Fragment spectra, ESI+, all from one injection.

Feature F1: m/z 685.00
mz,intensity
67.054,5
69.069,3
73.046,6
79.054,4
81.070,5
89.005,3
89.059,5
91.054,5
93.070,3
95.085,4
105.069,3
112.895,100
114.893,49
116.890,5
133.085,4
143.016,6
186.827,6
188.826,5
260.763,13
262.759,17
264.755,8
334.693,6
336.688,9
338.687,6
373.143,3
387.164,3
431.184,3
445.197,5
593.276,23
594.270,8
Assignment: Likely inorganic or metal-containing ion. A better scan would help confirm this. RT = 744 s

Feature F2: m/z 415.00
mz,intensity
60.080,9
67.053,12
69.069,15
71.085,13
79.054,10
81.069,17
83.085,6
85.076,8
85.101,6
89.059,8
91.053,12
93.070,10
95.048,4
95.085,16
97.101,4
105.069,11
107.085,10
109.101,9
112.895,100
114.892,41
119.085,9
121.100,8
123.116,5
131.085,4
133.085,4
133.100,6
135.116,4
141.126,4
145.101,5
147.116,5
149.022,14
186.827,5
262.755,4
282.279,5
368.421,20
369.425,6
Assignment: Likely inorganic or metal-containing ion. A better scan would help confirm this. RT = 744 s

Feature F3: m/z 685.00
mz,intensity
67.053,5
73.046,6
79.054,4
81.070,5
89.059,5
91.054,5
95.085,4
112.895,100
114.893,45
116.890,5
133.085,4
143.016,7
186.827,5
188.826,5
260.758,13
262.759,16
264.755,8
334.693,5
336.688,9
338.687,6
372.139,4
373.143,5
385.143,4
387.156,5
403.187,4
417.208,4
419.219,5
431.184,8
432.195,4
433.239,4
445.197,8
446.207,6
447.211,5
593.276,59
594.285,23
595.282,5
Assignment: Likely inorganic or metal-containing ion. A better scan would help confirm this. RT = 743 s

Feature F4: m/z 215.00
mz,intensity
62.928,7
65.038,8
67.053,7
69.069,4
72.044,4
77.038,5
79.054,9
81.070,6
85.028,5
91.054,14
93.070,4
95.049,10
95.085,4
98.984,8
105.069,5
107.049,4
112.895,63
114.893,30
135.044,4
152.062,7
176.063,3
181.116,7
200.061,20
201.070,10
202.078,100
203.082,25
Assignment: Fragments with one fitting formula: 95.049 C6H7O+, 91.054 C7H7+, 65.038 C5H5+. No formula scored well. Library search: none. RT = 745 s

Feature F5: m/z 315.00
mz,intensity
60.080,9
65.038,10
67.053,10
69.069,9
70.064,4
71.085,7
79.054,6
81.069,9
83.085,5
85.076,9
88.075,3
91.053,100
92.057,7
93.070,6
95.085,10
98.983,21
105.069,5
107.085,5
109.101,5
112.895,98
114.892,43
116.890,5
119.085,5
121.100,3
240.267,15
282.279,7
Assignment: Likely inorganic or metal-containing ion. A better scan would help confirm this. RT = 744 s

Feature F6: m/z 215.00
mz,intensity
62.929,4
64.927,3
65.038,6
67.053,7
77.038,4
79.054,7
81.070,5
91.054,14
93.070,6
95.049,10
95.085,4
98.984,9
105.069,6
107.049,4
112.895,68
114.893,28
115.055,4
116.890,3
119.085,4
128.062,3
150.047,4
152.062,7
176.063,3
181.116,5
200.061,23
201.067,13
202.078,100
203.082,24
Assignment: Fragments with one fitting formula: 95.049 C6H7O+, 91.054 C7H7+, 65.038 C5H5+. No formula scored well. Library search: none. RT = 744 s

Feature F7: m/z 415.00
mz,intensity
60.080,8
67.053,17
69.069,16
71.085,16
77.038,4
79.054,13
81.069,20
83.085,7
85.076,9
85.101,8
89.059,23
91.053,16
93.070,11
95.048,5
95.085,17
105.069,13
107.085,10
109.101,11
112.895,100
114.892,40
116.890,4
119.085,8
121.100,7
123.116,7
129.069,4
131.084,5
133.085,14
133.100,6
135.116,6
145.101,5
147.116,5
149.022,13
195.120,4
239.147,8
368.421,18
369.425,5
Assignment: Likely inorganic or metal-containing ion. A better scan would help confirm this. RT = 743 s

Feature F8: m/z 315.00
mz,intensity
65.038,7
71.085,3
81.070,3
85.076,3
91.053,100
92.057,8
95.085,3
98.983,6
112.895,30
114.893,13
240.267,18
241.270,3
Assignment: Likely inorganic or metal-containing ion. A better scan would help confirm this. RT = 743 s

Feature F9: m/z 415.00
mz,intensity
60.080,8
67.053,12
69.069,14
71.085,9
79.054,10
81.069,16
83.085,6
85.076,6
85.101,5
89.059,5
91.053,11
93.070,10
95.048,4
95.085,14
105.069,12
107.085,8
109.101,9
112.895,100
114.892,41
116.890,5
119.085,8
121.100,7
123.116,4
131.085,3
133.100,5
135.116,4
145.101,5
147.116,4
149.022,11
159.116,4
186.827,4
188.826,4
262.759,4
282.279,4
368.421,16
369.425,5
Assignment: Likely inorganic or metal-containing ion. A better scan would help confirm this. RT = 744 s

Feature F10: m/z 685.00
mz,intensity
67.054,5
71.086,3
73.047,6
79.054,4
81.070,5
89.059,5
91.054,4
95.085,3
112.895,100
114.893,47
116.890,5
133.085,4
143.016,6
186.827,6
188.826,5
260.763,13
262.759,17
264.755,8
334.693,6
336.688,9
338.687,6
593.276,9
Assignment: Likely inorganic or metal-containing ion. RT = 744 s

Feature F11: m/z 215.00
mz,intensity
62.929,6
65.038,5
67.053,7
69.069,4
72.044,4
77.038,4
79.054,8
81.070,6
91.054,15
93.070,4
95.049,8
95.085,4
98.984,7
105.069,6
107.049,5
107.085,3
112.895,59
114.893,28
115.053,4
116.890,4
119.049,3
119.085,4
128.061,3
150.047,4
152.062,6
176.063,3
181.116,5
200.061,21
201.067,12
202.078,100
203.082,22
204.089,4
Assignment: Fragments with one fitting formula: 95.049 C6H7O+, 91.054 C7H7+, 65.038 C5H5+. No formula scored well. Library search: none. RT = 744 s

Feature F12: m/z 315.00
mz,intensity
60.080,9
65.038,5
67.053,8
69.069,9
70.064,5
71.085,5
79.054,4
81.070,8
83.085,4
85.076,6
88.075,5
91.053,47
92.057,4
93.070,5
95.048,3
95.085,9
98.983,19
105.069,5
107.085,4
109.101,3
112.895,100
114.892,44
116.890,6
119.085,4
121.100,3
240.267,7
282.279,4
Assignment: Likely inorganic or metal-containing ion. A better scan would help confirm this. RT = 745 s

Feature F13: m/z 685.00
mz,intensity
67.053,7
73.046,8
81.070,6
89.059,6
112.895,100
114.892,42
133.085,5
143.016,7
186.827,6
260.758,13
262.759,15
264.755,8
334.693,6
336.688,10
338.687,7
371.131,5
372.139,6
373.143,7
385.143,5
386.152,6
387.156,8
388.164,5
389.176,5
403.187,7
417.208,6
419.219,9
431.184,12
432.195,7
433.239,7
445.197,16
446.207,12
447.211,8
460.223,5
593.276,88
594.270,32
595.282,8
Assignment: Likely inorganic or metal-containing ion. A better scan would help confirm this. RT = 743 s

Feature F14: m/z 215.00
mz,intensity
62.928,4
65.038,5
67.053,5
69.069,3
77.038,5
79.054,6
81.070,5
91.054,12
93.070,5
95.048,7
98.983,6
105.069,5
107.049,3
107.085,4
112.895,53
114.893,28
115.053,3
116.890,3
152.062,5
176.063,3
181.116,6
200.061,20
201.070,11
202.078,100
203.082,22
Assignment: Fragments with one fitting formula: 91.054 C7H7+. No formula scored well. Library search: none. RT = 743 s

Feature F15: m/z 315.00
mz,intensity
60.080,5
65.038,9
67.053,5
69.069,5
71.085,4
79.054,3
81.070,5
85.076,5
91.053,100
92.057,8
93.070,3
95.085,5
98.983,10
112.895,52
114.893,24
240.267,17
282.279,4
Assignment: Likely inorganic or metal-containing ion. A better scan would help confirm this. RT = 744 s

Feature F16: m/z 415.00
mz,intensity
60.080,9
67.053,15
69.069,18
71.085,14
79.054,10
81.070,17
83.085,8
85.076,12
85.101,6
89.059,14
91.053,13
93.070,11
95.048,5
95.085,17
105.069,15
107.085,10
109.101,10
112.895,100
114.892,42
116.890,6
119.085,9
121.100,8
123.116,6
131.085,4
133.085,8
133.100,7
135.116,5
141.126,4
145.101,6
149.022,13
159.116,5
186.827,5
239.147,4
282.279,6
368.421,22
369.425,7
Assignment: Likely inorganic or metal-containing ion. A better scan would help confirm this. RT = 743 s

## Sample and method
Organism listed for the study: Water
Preparation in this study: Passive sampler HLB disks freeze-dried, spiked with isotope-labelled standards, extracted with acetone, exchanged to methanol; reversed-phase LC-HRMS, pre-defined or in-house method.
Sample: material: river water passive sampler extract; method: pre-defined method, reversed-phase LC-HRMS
Keywords: Network
MassIVE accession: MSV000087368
